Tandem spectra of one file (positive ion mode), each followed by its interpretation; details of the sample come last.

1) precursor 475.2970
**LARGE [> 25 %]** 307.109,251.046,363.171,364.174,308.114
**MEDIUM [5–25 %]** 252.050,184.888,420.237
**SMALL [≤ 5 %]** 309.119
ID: Likely formula C28H43O4P ([M+H]+, ion C28H44O4P+). Observed at 8.4 min.

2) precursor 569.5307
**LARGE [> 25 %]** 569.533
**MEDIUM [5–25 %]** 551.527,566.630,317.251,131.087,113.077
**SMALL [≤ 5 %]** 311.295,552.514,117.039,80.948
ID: Likely inorganic or metal-containing ion. This scan alone may not settle the call. (p = 0.78). Observed at 8.4 min.

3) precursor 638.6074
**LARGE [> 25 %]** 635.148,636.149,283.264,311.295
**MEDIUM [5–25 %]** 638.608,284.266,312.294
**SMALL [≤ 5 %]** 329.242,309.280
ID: Tentative composition C40H80NO4+. This scan alone may not settle the call. Observed at 9.0 min.

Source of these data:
Organism: Acinonyx jubatus
Acquired on: maXis
Material: feces
Treatment: beef-only diet
Method: C18 UHPLC, maXis Q-TOF, positive mode
Extract: 50% methanol
Dataset: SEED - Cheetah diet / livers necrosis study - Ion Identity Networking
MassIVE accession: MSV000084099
